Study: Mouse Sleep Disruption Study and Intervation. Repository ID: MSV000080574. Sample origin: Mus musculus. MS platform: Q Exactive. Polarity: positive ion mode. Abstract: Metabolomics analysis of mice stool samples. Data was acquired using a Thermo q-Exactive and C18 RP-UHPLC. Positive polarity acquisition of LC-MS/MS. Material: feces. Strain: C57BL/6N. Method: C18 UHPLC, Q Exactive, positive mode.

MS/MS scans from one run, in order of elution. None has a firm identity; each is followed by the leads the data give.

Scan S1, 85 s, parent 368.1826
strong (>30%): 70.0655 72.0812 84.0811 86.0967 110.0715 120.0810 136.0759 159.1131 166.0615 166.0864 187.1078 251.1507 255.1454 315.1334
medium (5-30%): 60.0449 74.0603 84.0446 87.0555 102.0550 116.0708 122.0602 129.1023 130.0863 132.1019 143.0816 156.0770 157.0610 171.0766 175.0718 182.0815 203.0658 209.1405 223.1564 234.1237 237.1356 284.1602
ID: Tentatively Ser-Val-Tyr, CC(C)C(NC(=O)C(N)CO)C(=O)NC(Cc1ccc(O)cc1)C(=O)O or a related isomer (C17H25N3O6, [M+H]+).
Peak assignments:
  315.1334 C17H19N2O4+ loss of 2 H2O + NH3
  284.1602 C13H22N3O4+ loss of C4H4O2
  255.1454 C13H21NO4+•
  251.1507 C11H23O6+
  237.1356 C13H19NO3+•
  234.1237 C12H16N3O2+
  223.1564 C13H21NO2+•
  209.1405 C12H19NO2+•
  203.0658 C7H11N2O5+
  187.1078 C8H15N2O3+
  182.0815 C9H12NO3+
  175.0718 C6H11N2O4+
  171.0766 C7H11N2O3+
  166.0864 C9H12NO2+
  166.0615 C7H8N3O2+
  159.1131 C7H15N2O2+
  157.0610 C6H9N2O3+
  156.0770 C6H10N3O2+
  143.0816 C6H11N2O2+
  136.0759 C8H10NO+
  132.1019 C6H14NO2+
  130.0863 C6H12NO2+
  129.1023 C6H13N2O+
  122.0602 C7H8NO+
  116.0708 C5H10NO2+
  110.0715 C5H8N3+
  102.0550 C4H8NO2+
  87.0555 C3H7N2O+
  86.0967 C5H12N+
  84.0811 C5H10N+
  84.0446 C4H6NO+
  74.0603 C3H8NO+
  72.0812 C4H10N+
  70.0655 C4H8N+
  60.0449 C2H6NO+
Structure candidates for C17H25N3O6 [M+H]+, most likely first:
  Ser-Val-Tyr, CC(C)C(NC(=O)C(N)CO)C(=O)NC(Cc1ccc(O)cc1)C(=O)O, p=0.28
  Val-Ser-Tyr, CC(C)C(N)C(=O)NC(CO)C(=O)NC(Cc1ccc(O)cc1)C(=O)O, p=0.05
  something else, p=0.67

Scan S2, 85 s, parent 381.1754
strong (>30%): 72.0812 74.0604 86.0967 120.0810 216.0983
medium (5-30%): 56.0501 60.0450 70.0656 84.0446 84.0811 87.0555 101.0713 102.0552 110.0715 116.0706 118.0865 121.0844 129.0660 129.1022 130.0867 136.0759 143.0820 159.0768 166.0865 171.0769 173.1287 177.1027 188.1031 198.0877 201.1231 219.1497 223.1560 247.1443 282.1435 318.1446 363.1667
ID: Tentatively Asn-Thr-Phe, CC(O)C(NC(=O)C(N)CC(N)=O)C(=O)NC(Cc1ccccc1)C(=O)O or a related isomer (C17H24N4O6, [M+H]+). A better scan would help confirm this.
Peak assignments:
  363.1667 C17H23N4O5+ loss of H2O
  318.1446 C16H20N3O4+ loss of CH5NO2
  282.1435 C13H20N3O4+ loss of C4H5NO2
  247.1443 C14H19N2O2+
  219.1497 C13H19N2O+
  216.0983 C8H14N3O4+
  201.1231 C9H17N2O3+
  198.0877 C8H12N3O3+
  188.1031 C7H14N3O3+
  177.1027 C10H13N2O+
  173.1287 C8H17N2O2+
  171.0769 C7H11N2O3+
  166.0865 C9H12NO2+
  159.0768 C6H11N2O3+
  143.0820 C6H11N2O2+
  136.0759 C8H10NO+
  130.0867 C6H12NO2+
  129.1022 C6H13N2O+
  129.0660 C5H9N2O2+
  118.0865 C5H12NO2+
  116.0706 C5H10NO2+
  110.0715 C5H8N3+
  102.0552 C4H8NO2+
  101.0713 C4H9N2O+
  87.0555 C3H7N2O+
  86.0967 C5H12N+
  84.0811 C5H10N+
  84.0446 C4H6NO+
  74.0604 C3H8NO+
  72.0812 C4H10N+
  70.0656 C4H8N+
  60.0450 C2H6NO+
  56.0501 C3H6N+
Structure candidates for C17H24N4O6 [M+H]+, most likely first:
  Asn-Thr-Phe, CC(O)C(NC(=O)C(N)CC(N)=O)C(=O)NC(Cc1ccccc1)C(=O)O, p=0.55
  something else, p=0.45

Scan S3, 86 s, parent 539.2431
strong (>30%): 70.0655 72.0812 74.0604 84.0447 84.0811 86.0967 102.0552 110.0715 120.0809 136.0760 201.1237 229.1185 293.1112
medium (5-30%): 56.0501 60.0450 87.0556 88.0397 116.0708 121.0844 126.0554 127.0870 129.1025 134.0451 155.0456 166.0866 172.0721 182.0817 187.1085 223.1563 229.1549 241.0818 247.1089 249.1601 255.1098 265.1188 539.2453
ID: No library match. Formula candidates: C22H39N2O13+ 0.12. Small ions: 116.0708 C5H10NO2+, 102.0552 C4H8NO2+, 88.0397 C3H6NO2+, 87.0556 C3H7N2O+, 86.0967 C5H12N+, 84.0811 C5H10N+, 84.0447 C4H6NO+, 74.0604 C3H8NO+, 72.0812 C4H10N+, 70.0655 C4H8N+, 60.0450 C2H6NO+, 56.0501 C3H6N+. Commonly read as 86.0967 (leucine or isoleucine immonium), 84.0811 (lysine or pipecolate immonium), 84.0447 (glutamate or glutamine fragment), though other structures fit.

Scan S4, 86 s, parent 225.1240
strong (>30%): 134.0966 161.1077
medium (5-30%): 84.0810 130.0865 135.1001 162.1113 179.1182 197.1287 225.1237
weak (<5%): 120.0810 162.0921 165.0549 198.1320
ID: Likely formula C11H16N2O3 ([M+H]+, ion C11H17N2O3+). Class: Carboxylic acids and derivatives.
Peak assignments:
  225.1237 precursor
  197.1287 C10H17N2O2+ loss of CO
  179.1182 C10H15N2O+ loss of CH2O2
  161.1077 C10H13N2+ loss of CH2O2 + H2O
  134.0966 C9H12N+ loss of C2H5NO3
  130.0865 C6H12NO2+ loss of C5H5NO
  84.0810 C5H10N+
Structure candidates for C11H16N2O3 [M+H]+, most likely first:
  2-amino-6-(2-formylpyrrol-1-yl)hexanoic acid, NC(CCCCn1cccc1C=O)C(=O)O, p=0.20
  O=CNC(CCCCn1cccc1)C(=O)O (in silico), p=0.05
  something else, p=0.75

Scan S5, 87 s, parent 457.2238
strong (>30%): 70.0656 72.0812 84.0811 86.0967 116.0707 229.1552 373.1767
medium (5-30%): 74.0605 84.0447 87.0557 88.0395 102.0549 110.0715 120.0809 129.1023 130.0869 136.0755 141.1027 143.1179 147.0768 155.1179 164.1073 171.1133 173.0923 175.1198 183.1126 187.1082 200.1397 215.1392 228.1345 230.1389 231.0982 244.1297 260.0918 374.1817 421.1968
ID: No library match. Formula: undetermined. Small ions: 116.0707 C5H10NO2+, 102.0549 C4H8NO2+, 88.0395 C3H6NO2+, 87.0557 C3H7N2O+, 86.0967 C5H12N+, 84.0811 C5H10N+, 84.0447 C4H6NO+, 74.0605 C3H8NO+, 72.0812 C4H10N+, 70.0656 C4H8N+. Commonly read as 86.0967 (leucine or isoleucine immonium), 84.0811 (lysine or pipecolate immonium), 84.0447 (glutamate or glutamine fragment), though other structures fit.

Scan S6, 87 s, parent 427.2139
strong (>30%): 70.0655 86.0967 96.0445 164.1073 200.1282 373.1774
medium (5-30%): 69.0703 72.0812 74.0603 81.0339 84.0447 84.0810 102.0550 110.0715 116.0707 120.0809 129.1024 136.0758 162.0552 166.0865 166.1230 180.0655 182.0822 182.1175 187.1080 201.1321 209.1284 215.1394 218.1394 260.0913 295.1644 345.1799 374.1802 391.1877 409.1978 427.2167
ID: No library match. Formula: undetermined. Small ions: 116.0707 C5H10NO2+, 102.0550 C4H8NO2+, 86.0967 C5H12N+, 84.0810 C5H10N+, 84.0447 C4H6NO+, 74.0603 C3H8NO+, 72.0812 C4H10N+, 70.0655 C4H8N+, 69.0703 C5H9+. Commonly read as 86.0967 (leucine or isoleucine immonium), 84.0810 (lysine or pipecolate immonium), 70.0655 (proline immonium), though other structures fit.

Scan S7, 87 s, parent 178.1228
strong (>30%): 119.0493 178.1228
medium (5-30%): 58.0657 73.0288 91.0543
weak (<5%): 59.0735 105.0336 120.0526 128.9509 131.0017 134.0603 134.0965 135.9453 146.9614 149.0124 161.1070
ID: [M]+ of C11H16NO, probably trimethyl(phenacyl)azanium, C[N+](C)(C)CC(=O)c1ccccc1.
Peak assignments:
  178.1228 precursor
  119.0493 C8H7O+ from *CC(=O)c1ccccc1
  105.0336 C7H5O+ benzoyl
  91.0543 C7H7+ loss of C4H9NO
  58.0657 C3H8N+ dimethyliminium
Structure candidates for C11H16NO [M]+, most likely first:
  trimethyl(phenacyl)azanium, C[N+](C)(C)CC(=O)c1ccccc1, p=0.76
  something else, p=0.24

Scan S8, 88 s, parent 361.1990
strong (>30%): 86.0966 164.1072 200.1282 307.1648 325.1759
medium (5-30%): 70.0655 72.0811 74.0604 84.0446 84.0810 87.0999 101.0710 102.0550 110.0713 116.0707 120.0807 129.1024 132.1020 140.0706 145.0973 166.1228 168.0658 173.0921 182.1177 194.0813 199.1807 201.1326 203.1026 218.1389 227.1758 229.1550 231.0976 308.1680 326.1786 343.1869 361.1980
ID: Likely formula C16H28N2O7 ([M+H]+, ion C16H29N2O7+). Class: Carboxylic acids and derivatives.
Peak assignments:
  361.1980 precursor
  343.1869 C16H27N2O6+ loss of H2O
  325.1759 C16H25N2O5+ loss of 2 H2O
  307.1648 C16H23N2O4+ loss of 3 H2O
  231.0976 C9H15N2O5+
  229.1550 C11H21N2O3+
  227.1758 C12H23N2O2+
  218.1389 C10H20NO4+
  203.1026 C8H15N2O4+
  200.1282 C10H18NO3+
  199.1807 C11H23N2O+
  194.0813 C10H12NO3+
  182.1177 C10H16NO2+
  173.0921 C7H13N2O3+
  168.0658 C8H10NO3+
  166.1228 C10H16NO+
  164.1072 C10H14NO+
  145.0973 C6H13N2O2+
  140.0706 C7H10NO2+
  132.1020 C6H14NO2+
  129.1024 C6H13N2O+
  116.0707 C5H10NO2+
  102.0550 C4H8NO2+
  101.0710 C4H9N2O+
  86.0966 C5H12N+
  84.0810 C5H10N+
  84.0446 C4H6NO+
  74.0604 C3H8NO+
  72.0811 C4H10N+
  70.0655 C4H8N+

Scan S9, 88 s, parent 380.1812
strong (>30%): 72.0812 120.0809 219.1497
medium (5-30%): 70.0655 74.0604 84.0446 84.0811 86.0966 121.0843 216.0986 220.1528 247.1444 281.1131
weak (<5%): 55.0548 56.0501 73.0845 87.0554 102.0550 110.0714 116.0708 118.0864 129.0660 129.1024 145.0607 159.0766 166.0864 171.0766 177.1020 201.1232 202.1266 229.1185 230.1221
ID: [M+H]+ of C18H25N3O6; probably Val-Phe-Asp, CC(C)C(N)C(=O)NC(Cc1ccccc1)C(=O)NC(CC(=O)O)C(=O)O or a near isomer. Class: Polypeptides.
Peak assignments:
  281.1131 C13H17N2O5+ loss of C5H9NO
  247.1444 C14H19N2O2+
  219.1497 C13H19N2O+
  216.0986 C8H14N3O4+
  166.0864 C9H12NO2+
  159.0766 C6H11N2O3+
  129.1024 C6H13N2O+
  129.0660 C5H9N2O2+
  102.0550 C4H8NO2+
  86.0966 C5H12N+
  84.0811 C5H10N+
  84.0446 C4H6NO+
  74.0604 C3H8NO+
  72.0812 C4H10N+
  70.0655 C4H8N+
Structure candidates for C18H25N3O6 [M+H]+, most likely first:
  Val-Phe-Asp, CC(C)C(N)C(=O)NC(Cc1ccccc1)C(=O)NC(CC(=O)O)C(=O)O, p=0.71
  something else, p=0.29

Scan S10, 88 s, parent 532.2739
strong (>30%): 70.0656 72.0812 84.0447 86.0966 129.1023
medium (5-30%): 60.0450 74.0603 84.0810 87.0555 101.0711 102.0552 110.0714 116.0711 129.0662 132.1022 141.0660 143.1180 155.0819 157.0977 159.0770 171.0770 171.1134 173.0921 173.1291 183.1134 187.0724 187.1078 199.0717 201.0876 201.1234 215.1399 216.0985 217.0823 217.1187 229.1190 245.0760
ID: Likely formula C24H39N5O7 ([M+Na]+, ion C24H39N5NaO7+). Another ion of the same compound would help confirm this.
Peak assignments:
  201.1234 C9H17N2O3+
  187.1078 C8H15N2O3+
  173.0921 C7H13N2O3+
  157.0977 C7H13N2O2+
  155.0819 C7H11N2O2+
  143.1180 C7H15N2O+
  141.0660 C6H9N2O2+
  132.1022 C6H14NO2+
  129.1023 C6H13N2O+
  129.0662 C5H9N2O2+
  116.0711 C5H10NO2+
  110.0714 C5H8N3+
  102.0552 C4H8NO2+
  101.0711 C4H9N2O+
  87.0555 C3H7N2O+
  86.0966 C5H12N+
  84.0810 C5H10N+
  84.0447 C4H6NO+
  74.0603 C3H8NO+
  72.0812 C4H10N+
  70.0656 C4H8N+
  60.0450 C2H6NO+

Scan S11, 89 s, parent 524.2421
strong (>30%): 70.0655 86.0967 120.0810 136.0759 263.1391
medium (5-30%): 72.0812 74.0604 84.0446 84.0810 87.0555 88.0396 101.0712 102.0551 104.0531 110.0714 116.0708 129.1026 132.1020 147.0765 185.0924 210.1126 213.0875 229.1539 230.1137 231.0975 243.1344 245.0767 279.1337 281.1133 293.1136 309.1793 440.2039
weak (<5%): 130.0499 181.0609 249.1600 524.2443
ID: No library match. Formula: undetermined. Small ions: 116.0708 C5H10NO2+, 102.0551 C4H8NO2+, 101.0712 C4H9N2O+, 88.0396 C3H6NO2+, 87.0555 C3H7N2O+, 86.0967 C5H12N+, 84.0810 C5H10N+, 84.0446 C4H6NO+, 74.0604 C3H8NO+, 72.0812 C4H10N+, 70.0655 C4H8N+. Commonly read as 86.0967 (leucine or isoleucine immonium), 84.0810 (lysine or pipecolate immonium), 84.0446 (glutamate or glutamine fragment), though other structures fit.

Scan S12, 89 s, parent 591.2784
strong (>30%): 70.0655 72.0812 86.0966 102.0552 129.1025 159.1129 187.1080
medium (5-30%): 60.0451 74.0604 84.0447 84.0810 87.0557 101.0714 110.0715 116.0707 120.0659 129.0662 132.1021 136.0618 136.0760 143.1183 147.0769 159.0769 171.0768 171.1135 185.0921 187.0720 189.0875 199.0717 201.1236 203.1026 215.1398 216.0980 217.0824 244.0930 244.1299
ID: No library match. Formula: undetermined. Small ions: 116.0707 C5H10NO2+, 102.0552 C4H8NO2+, 101.0714 C4H9N2O+, 87.0557 C3H7N2O+, 86.0966 C5H12N+, 84.0810 C5H10N+, 84.0447 C4H6NO+, 74.0604 C3H8NO+, 72.0812 C4H10N+, 70.0655 C4H8N+, 60.0451 C2H6NO+. Commonly read as 86.0966 (leucine or isoleucine immonium), 84.0810 (lysine or pipecolate immonium), 84.0447 (glutamate or glutamine fragment), though other structures fit.

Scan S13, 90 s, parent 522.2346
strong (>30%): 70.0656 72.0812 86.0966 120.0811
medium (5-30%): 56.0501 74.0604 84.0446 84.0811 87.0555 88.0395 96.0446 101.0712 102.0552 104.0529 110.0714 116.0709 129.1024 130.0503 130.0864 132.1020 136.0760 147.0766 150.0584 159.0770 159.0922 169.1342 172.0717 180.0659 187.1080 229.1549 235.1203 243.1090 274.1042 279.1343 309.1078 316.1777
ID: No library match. Formula: undetermined. Small ions: 130.0503 C5H8NO3+, 116.0709 C5H10NO2+, 102.0552 C4H8NO2+, 101.0712 C4H9N2O+, 88.0395 C3H6NO2+, 87.0555 C3H7N2O+, 86.0966 C5H12N+, 84.0811 C5H10N+, 84.0446 C4H6NO+, 74.0604 C3H8NO+, 72.0812 C4H10N+, 70.0656 C4H8N+, 56.0501 C3H6N+. Commonly read as 86.0966 (leucine or isoleucine immonium), 84.0811 (lysine or pipecolate immonium), 84.0446 (glutamate or glutamine fragment), though other structures fit.

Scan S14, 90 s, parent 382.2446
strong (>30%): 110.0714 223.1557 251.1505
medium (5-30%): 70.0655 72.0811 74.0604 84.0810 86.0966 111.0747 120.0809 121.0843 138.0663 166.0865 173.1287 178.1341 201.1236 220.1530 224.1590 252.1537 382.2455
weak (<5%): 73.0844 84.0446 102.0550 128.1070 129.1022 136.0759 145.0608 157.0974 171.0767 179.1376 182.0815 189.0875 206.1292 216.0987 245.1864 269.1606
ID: Tentatively CCC(C)C(NC(=O)C(NC(=O)C(N)Cc1cnc[nH]1)C(C)CC)C(=O)O or a related isomer (C18H31N5O4, [M+H]+). Class: Polypeptides.
Peak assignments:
  382.2455 precursor
  251.1505 C12H19N4O2+
  245.1864 C12H25N2O3+
  223.1557 C11H19N4O+
  206.1292 C11H16N3O+
  201.1236 C9H17N2O3+
  178.1341 C10H16N3+
  173.1287 C8H17N2O2+
  166.0865 C9H12NO2+
  138.0663 C6H8N3O+
  128.1070 C7H14NO+
  110.0714 C5H8N3+
  86.0966 C5H12N+
  84.0810 C5H10N+
  84.0446 C4H6NO+
  74.0604 C3H8NO+
  72.0811 C4H10N+
  70.0655 C4H8N+
Structure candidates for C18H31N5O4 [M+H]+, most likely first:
  CC(C)CC(NC(=O)C(CC(C)C)NC(=O)C(N)Cc1cnc[nH]1)C(=O)O, p=0.16
  CCC(C)C(NC(=O)C(CC(C)C)NC(=O)C(N)Cc1cnc[nH]1)C(=O)O, p=0.08
  CCC(C)C(NC(=O)C(NC(=O)C(N)Cc1cnc[nH]1)C(C)CC)C(=O)O, p=0.08
  CCC(C)C(NC(=O)C(N)Cc1cnc[nH]1)C(=O)NC(CC(C)C)C(=O)O, p=0.06
  something else, p=0.62

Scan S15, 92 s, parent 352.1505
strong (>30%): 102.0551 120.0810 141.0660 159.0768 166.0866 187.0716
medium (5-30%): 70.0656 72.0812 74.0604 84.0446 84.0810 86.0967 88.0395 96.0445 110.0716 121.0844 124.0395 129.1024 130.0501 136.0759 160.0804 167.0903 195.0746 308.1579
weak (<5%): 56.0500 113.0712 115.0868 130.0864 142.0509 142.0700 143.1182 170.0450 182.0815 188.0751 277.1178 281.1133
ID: Tentatively Gly-Glu-Phe, NCC(=O)NC(CCC(=O)O)C(=O)NC(Cc1ccccc1)C(=O)O or a related isomer (C16H21N3O6, [M+H]+). Class: Carboxylic acids and derivatives.
Peak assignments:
  281.1133 C13H17N2O5+ loss of C3H5NO
  277.1178 C14H17N2O4+ loss of C2H5NO2
  187.0716 C7H11N2O4+
  166.0866 C9H12NO2+
  159.0768 C6H11N2O3+
  143.1182 C7H15N2O+
  141.0660 C6H9N2O2+
  136.0759 C8H10NO+
  130.0864 C6H12NO2+
  130.0501 C5H8NO3+
  129.1024 C6H13N2O+
  124.0395 C6H6NO2+
  115.0868 C5H11N2O+
  110.0716 C5H8N3+
  102.0551 C4H8NO2+
  96.0445 C5H6NO+
  88.0395 C3H6NO2+
  86.0967 C5H12N+
  84.0810 C5H10N+
  84.0446 C4H6NO+
  74.0604 C3H8NO+
  72.0812 C4H10N+
  70.0656 C4H8N+
Structure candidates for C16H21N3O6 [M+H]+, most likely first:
  Gly-Glu-Phe, NCC(=O)NC(CCC(=O)O)C(=O)NC(Cc1ccccc1)C(=O)O, p=0.66
  Glu-Gly-Phe, NC(CCC(=O)O)C(=O)NCC(=O)NC(Cc1ccccc1)C(=O)O, p=0.04
  something else, p=0.30

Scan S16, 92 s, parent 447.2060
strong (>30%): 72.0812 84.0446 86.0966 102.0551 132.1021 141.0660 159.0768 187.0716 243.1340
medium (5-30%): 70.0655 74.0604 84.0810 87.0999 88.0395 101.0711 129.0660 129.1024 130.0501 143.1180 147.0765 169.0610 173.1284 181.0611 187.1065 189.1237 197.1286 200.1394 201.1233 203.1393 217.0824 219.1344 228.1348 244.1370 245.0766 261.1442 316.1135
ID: Likely formula C18H30N4O9 ([M+H]+, ion C18H31N4O9+). A better scan would help confirm this.
Peak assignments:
  316.1135 C12H18N3O7+
  261.1442 C11H21N2O5+
  245.0766 C9H13N2O6+
  243.1340 C11H19N2O4+
  228.1348 C10H18N3O3+
  219.1344 C9H19N2O4+
  217.0824 C8H13N2O5+
  203.1393 C9H19N2O3+
  201.1233 C9H17N2O3+
  200.1394 C9H18N3O2+
  197.1286 C10H17N2O2+
  189.1237 C8H17N2O3+
  187.1065 C8H15N2O3+
  187.0716 C7H11N2O4+
  181.0611 C8H9N2O3+
  173.1284 C8H17N2O2+
  169.0610 C7H9N2O3+
  159.0768 C6H11N2O3+
  147.0765 C5H11N2O3+
  143.1180 C7H15N2O+
  141.0660 C6H9N2O2+
  132.1021 C6H14NO2+
  130.0501 C5H8NO3+
  129.1024 C6H13N2O+
  129.0660 C5H9N2O2+
  102.0551 C4H8NO2+
  101.0711 C4H9N2O+
  88.0395 C3H6NO2+
  86.0966 C5H12N+
  84.0810 C5H10N+
  84.0446 C4H6NO+
  74.0604 C3H8NO+
  72.0812 C4H10N+
  70.0655 C4H8N+
